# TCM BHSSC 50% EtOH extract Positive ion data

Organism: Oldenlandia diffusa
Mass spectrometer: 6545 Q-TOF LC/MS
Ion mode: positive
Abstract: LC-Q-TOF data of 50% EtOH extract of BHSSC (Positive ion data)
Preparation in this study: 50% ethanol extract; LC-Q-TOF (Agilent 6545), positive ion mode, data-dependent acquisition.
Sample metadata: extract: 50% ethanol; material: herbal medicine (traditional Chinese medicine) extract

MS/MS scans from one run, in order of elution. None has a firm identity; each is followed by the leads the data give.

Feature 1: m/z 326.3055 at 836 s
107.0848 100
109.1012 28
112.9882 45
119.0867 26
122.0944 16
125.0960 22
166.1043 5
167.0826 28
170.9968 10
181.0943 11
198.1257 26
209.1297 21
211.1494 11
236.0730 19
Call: Composition C20H40NO2+; not identified further. Much of the strong signal is not assigned to this ion.

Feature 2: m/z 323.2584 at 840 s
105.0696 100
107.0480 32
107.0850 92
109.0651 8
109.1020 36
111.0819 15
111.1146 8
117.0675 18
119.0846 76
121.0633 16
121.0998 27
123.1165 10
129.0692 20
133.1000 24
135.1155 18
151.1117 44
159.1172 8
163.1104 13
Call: C20H35O3+; most likely C20H34O3 as [M+H]+. No structure assigned.
Peaks:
- m/z 163.1104 C11H15O+
- m/z 159.1172 C12H15+
- m/z 151.1117 C10H15O+
- m/z 135.1155 C10H15+
- m/z 129.0692 C10H9+
- m/z 123.1165 C9H15+
- m/z 119.0846 C9H11+
- m/z 109.0651 C7H9O+
- m/z 107.0850 C8H11+
- m/z 107.0480 C7H7O+
- m/z 105.0696 C8H9+

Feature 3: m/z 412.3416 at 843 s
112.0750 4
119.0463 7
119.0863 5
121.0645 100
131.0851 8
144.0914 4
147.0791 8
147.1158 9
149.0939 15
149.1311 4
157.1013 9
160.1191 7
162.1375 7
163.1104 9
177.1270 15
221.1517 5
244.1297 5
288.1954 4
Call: Formula candidates: C24H46NO4+, score 0.65. Assuming C24H46NO4+: fragment formulas: 221.1517 C14H21O2+, 177.1270 C12H17O+, 163.1104 C11H15O+, 157.1013 C12H13+, 149.1311 C11H17+, 147.1158 C11H15+, 147.0791 C10H11O+, 131.0851 C10H11+, 121.0645 C8H9O+, 112.0750 C6H10NO+.

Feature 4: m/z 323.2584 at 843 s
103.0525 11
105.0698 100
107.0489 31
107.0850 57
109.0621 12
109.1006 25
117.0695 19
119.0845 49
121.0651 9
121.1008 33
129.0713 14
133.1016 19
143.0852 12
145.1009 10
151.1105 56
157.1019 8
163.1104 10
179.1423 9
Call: C20H35O3+; most likely C20H34O3 as [M+H]+. No structure assigned.
Peaks:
- m/z 179.1423 C12H19O+
- m/z 163.1104 C11H15O+
- m/z 151.1105 C10H15O+
- m/z 145.1009 C11H13+
- m/z 143.0852 C11H11+
- m/z 121.0651 C8H9O+
- m/z 119.0845 C9H11+
- m/z 117.0695 C9H9+
- m/z 109.1006 C8H13+
- m/z 107.0850 C8H11+
- m/z 107.0489 C7H7O+
- m/z 105.0698 C8H9+

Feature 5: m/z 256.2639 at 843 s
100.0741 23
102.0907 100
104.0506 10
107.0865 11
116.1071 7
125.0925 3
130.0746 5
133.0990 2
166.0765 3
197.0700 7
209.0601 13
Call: Tentative composition C16H34NO+.
Candidates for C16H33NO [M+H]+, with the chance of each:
- N-(9-methyldecyl)pentanamide, CCCCC(=O)NCCCCCCCCC(C)C, p=0.11
- N-undecylpentanamide, CCCCCCCCCCCNC(=O)CCCC, p=0.04
- Palmitamide, CCCCCCCCCCCCCCCC(N)=O, p=0.04
- something else, p=0.81
Peaks:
- m/z 116.1071 C6H14NO+
- m/z 102.0907 C5H12NO+

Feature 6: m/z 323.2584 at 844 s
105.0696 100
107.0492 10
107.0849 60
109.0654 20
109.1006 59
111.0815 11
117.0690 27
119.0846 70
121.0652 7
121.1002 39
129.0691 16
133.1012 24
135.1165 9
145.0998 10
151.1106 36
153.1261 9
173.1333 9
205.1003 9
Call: C20H35O3+; most likely C20H34O3 as [M+H]+. No structure assigned.
Peaks:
- m/z 153.1261 C10H17O+
- m/z 151.1106 C10H15O+
- m/z 145.0998 C11H13+
- m/z 135.1165 C10H15+
- m/z 129.0691 C10H9+
- m/z 121.0652 C8H9O+
- m/z 119.0846 C9H11+
- m/z 117.0690 C9H9+
- m/z 109.1006 C8H13+
- m/z 109.0654 C7H9O+
- m/z 107.0849 C8H11+
- m/z 107.0492 C7H7O+
- m/z 105.0696 C8H9+

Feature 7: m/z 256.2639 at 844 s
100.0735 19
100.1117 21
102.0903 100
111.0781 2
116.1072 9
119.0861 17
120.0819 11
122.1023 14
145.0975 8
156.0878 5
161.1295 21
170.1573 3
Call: C16H34NO+; most likely C16H33NO as [M+H]+. No structure assigned.
Candidates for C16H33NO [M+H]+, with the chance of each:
- N-(9-methyldecyl)pentanamide, CCCCC(=O)NCCCCCCCCC(C)C, p=0.08
- N-undecylpentanamide, CCCCCCCCCCCNC(=O)CCCC, p=0.04
- Palmitamide, CCCCCCCCCCCCCCCC(N)=O, p=0.04
- something else, p=0.84
Peaks:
- m/z 116.1072 C6H14NO+
- m/z 102.0903 C5H12NO+
- m/z 100.1117 C6H14N+

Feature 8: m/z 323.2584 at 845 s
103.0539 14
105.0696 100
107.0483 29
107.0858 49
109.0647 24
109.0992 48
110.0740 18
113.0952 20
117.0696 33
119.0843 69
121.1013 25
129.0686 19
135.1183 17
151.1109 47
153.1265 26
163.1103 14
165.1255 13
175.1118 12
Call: C20H35O3+; most likely C20H34O3 as [M+H]+. No structure assigned.
Peaks:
- m/z 175.1118 C12H15O+
- m/z 163.1103 C11H15O+
- m/z 153.1265 C10H17O+
- m/z 151.1109 C10H15O+
- m/z 129.0686 C10H9+
- m/z 119.0843 C9H11+
- m/z 117.0696 C9H9+
- m/z 113.0952 C7H13O+
- m/z 109.0647 C7H9O+
- m/z 107.0858 C8H11+
- m/z 107.0483 C7H7O+
- m/z 105.0696 C8H9+
- m/z 103.0539 C8H7+

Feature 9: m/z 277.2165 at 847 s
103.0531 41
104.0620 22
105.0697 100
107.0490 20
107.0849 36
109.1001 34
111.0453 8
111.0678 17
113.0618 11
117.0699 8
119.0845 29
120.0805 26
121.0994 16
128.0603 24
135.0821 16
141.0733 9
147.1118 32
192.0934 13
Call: Formula candidates: C18H29O2+, score 0.71. Assuming C18H29O2+: fragment formulas: 119.0845 C9H11+, 117.0699 C9H9+, 109.1001 C8H13+, 107.0849 C8H11+, 107.0490 C7H7O+, 105.0697 C8H9+, 103.0531 C8H7+.

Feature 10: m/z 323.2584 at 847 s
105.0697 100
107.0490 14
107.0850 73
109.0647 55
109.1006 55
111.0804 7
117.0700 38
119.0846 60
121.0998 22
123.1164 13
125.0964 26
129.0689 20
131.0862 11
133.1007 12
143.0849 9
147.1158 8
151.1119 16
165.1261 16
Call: C20H35O3+; most likely C20H34O3 as [M+H]+. No structure assigned.
Peaks:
- m/z 165.1261 C11H17O+
- m/z 151.1119 C10H15O+
- m/z 147.1158 C11H15+
- m/z 143.0849 C11H11+
- m/z 129.0689 C10H9+
- m/z 125.0964 C8H13O+
- m/z 123.1164 C9H15+
- m/z 119.0846 C9H11+
- m/z 117.0700 C9H9+
- m/z 111.0804 C7H11O+
- m/z 109.1006 C8H13+
- m/z 109.0647 C7H9O+
- m/z 107.0850 C8H11+
- m/z 107.0490 C7H7O+
- m/z 105.0697 C8H9+

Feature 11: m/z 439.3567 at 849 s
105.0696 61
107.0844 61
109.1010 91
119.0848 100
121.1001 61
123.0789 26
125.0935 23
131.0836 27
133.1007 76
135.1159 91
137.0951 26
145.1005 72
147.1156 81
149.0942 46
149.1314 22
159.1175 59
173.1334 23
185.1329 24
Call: Fragments with one fitting formula: 149.1314 C11H17+, 147.1156 C11H15+, 145.1005 C11H13+, 135.1159 C10H15+, 119.0848 C9H11+, 109.1010 C8H13+, 107.0844 C8H11+, 105.0696 C8H9+.

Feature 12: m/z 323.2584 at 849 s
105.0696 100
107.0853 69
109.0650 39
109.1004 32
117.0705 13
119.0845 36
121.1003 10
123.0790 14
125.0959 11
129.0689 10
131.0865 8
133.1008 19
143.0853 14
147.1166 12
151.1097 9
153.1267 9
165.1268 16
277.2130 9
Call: C20H35O3+; most likely C20H34O3 as [M+H]+. No structure assigned.
Peaks:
- m/z 165.1268 C11H17O+
- m/z 153.1267 C10H17O+
- m/z 147.1166 C11H15+
- m/z 143.0853 C11H11+
- m/z 129.0689 C10H9+
- m/z 125.0959 C8H13O+
- m/z 119.0845 C9H11+
- m/z 109.1004 C8H13+
- m/z 109.0650 C7H9O+
- m/z 107.0853 C8H11+
- m/z 105.0696 C8H9+

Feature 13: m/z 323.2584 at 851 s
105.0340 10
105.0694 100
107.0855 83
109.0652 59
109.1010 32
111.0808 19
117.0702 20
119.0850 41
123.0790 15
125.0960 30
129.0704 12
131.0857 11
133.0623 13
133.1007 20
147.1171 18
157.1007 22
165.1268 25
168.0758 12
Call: C20H35O3+; most likely C20H34O3 as [M+H]+. No structure assigned.
Peaks:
- m/z 165.1268 C11H17O+
- m/z 157.1007 C12H13+
- m/z 147.1171 C11H15+
- m/z 131.0857 C10H11+
- m/z 129.0704 C10H9+
- m/z 125.0960 C8H13O+
- m/z 123.0790 C8H11O+
- m/z 119.0850 C9H11+
- m/z 117.0702 C9H9+
- m/z 111.0808 C7H11O+
- m/z 109.1010 C8H13+
- m/z 109.0652 C7H9O+
- m/z 107.0855 C8H11+
- m/z 105.0694 C8H9+
- m/z 105.0340 C7H5O+

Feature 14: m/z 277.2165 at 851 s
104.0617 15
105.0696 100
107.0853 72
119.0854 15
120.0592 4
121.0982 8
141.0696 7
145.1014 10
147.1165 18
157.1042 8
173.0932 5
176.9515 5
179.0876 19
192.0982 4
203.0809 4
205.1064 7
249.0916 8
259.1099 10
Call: C18H29O2+; most likely C18H28O2 as [M+H]+. No structure assigned.
Candidates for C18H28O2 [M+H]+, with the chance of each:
- Bolandiol, CC12CCC3C4CCC(O)C=C4CCC3C1CCC2O, p=0.38
- 19-Nor-5-androstenediol, CC12CCC3C4CCC(O)CC4=CCC3C1CCC2O, p=0.22
- 17beta-hydroxy-5beta-estran-3-one, CC12CCC3C4CCC(=O)CC4CCC3C1CCC2O, p=0.10
- 16-propyl-1-oxacyclohexadeca-10,12,14-trien-2-one, CCCC1C=CC=CC=CCCCCCCCC(=O)O1, p=0.06
- something else, p=0.24
Peaks:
- m/z 147.1165 C11H15+
- m/z 145.1014 C11H13+
- m/z 141.0696 C11H9+
- m/z 119.0854 C9H11+
- m/z 107.0853 C8H11+
- m/z 105.0696 C8H9+
- m/z 104.0617 C8H8+•

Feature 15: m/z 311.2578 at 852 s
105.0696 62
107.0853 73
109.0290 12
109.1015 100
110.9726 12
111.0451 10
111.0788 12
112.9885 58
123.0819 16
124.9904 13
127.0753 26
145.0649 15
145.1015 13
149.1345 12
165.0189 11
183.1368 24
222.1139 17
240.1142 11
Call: C19H35O3+; most likely C19H34O3 as [M+H]+. No structure assigned.
Candidates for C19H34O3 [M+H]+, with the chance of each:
- S-Methoprene, COC(C)(C)CCCC(C)CC=CC(C)=CC(=O)OC(C)C, p=0.43
- CCCOC(=O)C=C(C)C=CCC(C)CCCC(C)(C)OC, p=0.07
- something else, p=0.50
Peaks:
- m/z 183.1368 C11H19O2+
- m/z 145.1015 C11H13+
- m/z 127.0753 C7H11O2+
- m/z 109.1015 C8H13+
- m/z 109.0290 C6H5O2+
- m/z 107.0853 C8H11+
- m/z 105.0696 C8H9+
